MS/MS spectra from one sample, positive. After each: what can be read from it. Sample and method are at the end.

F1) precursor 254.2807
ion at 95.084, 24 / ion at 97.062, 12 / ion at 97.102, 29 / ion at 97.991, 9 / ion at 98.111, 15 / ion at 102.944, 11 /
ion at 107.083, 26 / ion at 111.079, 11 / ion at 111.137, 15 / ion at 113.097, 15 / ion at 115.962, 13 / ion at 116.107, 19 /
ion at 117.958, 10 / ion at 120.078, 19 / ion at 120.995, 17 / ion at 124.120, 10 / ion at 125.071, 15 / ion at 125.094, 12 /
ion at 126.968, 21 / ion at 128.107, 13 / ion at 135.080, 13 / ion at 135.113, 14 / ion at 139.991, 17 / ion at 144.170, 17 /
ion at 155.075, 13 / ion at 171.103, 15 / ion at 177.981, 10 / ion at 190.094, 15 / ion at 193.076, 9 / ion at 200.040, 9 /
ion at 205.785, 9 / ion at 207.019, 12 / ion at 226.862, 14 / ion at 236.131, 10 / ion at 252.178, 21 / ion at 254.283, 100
Best ion formula, uncertain: C17H36N+. May be an in-source fragment. Some main peaks are unassigned, so the spectrum may be mixed. Elutes at 12.4 min.

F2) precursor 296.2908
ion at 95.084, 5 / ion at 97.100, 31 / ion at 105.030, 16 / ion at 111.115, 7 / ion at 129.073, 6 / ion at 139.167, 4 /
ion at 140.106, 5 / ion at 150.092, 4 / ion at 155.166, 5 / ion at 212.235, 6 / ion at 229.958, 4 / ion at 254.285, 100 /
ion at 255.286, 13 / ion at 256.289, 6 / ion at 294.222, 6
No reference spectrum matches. Ranked ion formulas (unconfirmed): C19H38NO+ (score 0.43, explains 54%). By mass alone: 111.115 C8H15+, 97.100 C7H13+. Elutes at 12.5 min.

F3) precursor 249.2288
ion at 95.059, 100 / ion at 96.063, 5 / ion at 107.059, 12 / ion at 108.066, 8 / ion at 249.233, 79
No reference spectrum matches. Ranked ion formulas (unconfirmed): C16H29N2+ (score 0.66, explains 80%). If right, neutral C16H28N2, [M+H]+. Assuming C16H29N2+: peaks explained: 107.059 C6H7N2+, 95.059 C5H7N2+. Elutes at 12.8 min.

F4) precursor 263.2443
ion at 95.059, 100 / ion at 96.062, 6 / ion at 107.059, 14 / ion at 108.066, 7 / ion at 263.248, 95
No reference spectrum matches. Ranked ion formulas (unconfirmed): C17H31N2+ (score 0.72, explains 85%). If right, neutral C17H30N2, [M+H]+. Assuming C17H31N2+: peaks explained: 107.059 C6H7N2+, 95.059 C5H7N2+. Elutes at 13.5 min.

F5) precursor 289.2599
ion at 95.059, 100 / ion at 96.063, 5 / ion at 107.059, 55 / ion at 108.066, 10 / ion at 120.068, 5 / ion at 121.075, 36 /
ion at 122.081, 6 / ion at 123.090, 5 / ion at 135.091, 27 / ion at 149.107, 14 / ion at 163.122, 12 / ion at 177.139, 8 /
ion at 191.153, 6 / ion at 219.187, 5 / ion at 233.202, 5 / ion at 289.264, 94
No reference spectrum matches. Ranked ion formulas (unconfirmed): C19H33N2+ (score 0.62, explains 89%). If right, neutral C19H32N2, [M+H]+. Assuming C19H33N2+: fragments: 233.202 C15H25N2+, 219.187 C14H23N2+, 191.153 C12H19N2+, 177.139 C11H17N2+, 163.122 C10H15N2+, 149.107 C9H13N2+, 135.091 C8H11N2+, 123.090 C7H11N2+, 121.075 C7H9N2+, 107.059 C6H7N2+, 95.059 C5H7N2+. Elutes at 13.7 min.

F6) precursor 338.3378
ion at 95.084, 61 "C7H11+" / ion at 97.064, 35 "C6H9O+" / ion at 97.100, 100 "C7H13+" / ion at 98.104, 14 / ion at 100.075, 55 "C5H10NO+" / ion at 107.084, 29 "C8H11+" /
ion at 109.100, 32 "C8H13+" / ion at 111.079, 34 "C7H11O+" / ion at 111.116, 34 "C8H15+" / ion at 113.096, 13 "C7H13O+" / ion at 114.090, 45 "C6H12NO+" / ion at 121.100, 27 "C9H13+" /
ion at 122.103, 7 / ion at 123.116, 11 "C9H15+" / ion at 125.096, 35 "C8H13O+" / ion at 125.132, 12 "C9H17+" / ion at 128.106, 14 "C7H14NO+" / ion at 135.002, 9 /
ion at 135.116, 32 "C10H15+" / ion at 137.131, 10 "C10H17+" / ion at 139.110, 18 "C9H15O+ loss of C13H29N" / ion at 142.122, 12 "C8H16NO+ loss of C14H28" / ion at 149.132, 26 "C11H17+ loss of C11H27NO" / ion at 153.127, 19 "C10H17O+ loss of C12H27N" /
ion at 163.149, 18 / ion at 167.143, 8 "C11H19O+ loss of C11H25N" / ion at 177.162, 19 "C13H21+ loss of C9H23NO" / ion at 184.168, 9 "C11H22NO+ loss of C11H22" / ion at 191.188, 7 / ion at 198.185, 9 "C12H24NO+ loss of C10H20" /
ion at 223.205, 7 "C15H27O+ loss of C7H17N" / ion at 268.259, 7 "C17H34NO+ loss of C5H10" / ion at 303.302, 10 "C22H39+ loss of H2O + NH3" / ion at 304.307, 9 / ion at 321.314, 18 "C22H41O+ loss of NH3" / ion at 338.341, 27 "precursor"
A weak lead: FA 22:1 amide, C22H43NO, [M+H]+. Estimated probability 0.50. Elutes at 14.5 min.

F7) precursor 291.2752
ion at 108.068, 5 / ion at 121.075, 5 "C7H9N2+ loss of C12H26" / ion at 122.083, 13 / ion at 123.091, 66 "C7H11N2+ loss of C12H24" / ion at 124.095, 5 / ion at 135.091, 12 "C8H11N2+ loss of C11H24" /
ion at 136.098, 5 / ion at 149.108, 3 "C9H13N2+ loss of C10H22" / ion at 262.240, 5 / ion at 291.279, 100 "precursor"
Best ion formula, uncertain: C19H35N2+. Estimated probability 0.65. Elutes at 14.5 min.

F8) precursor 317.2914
ion at 95.059, 11 "C5H7N2+" / ion at 107.059, 5 "C6H7N2+" / ion at 108.067, 2 / ion at 121.075, 9 "C7H9N2+ loss of C14H28" / ion at 122.082, 14 / ion at 123.091, 41 "C7H11N2+ loss of C14H26" /
ion at 124.094, 5 / ion at 135.091, 24 "C8H11N2+ loss of C13H26" / ion at 136.096, 4 / ion at 137.103, 2 / ion at 149.106, 10 "C9H13N2+ loss of C12H24" / ion at 150.113, 2 /
ion at 163.123, 8 "C10H15N2+ loss of C11H22" / ion at 177.140, 3 "C11H17N2+ loss of C10H20" / ion at 184.889, 3 / ion at 191.154, 2 "C12H19N2+ loss of C9H18" / ion at 205.168, 2 "C13H21N2+ loss of C8H16" / ion at 233.200, 2 "C15H25N2+ loss of C6H12" /
ion at 261.232, 2 "C17H29N2+ loss of C4H8" / ion at 275.247, 2 "C18H31N2+ loss of C3H6" / ion at 288.258, 2 / ion at 317.295, 100 "precursor"
Best ion formula, uncertain: C21H37N2+. Estimated probability 0.56. Elutes at 14.6 min.

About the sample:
Sample origin: Photorhabdus or Xenorhabdus
Instrument: impact
Preparation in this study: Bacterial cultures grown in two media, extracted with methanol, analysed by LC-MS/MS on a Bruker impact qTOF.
Method: Bruker impact qTOF LC-MS/MS
Material: bacterial culture extract
Extract: methanol
Study: PhotoXeno Thai screen
Keywords: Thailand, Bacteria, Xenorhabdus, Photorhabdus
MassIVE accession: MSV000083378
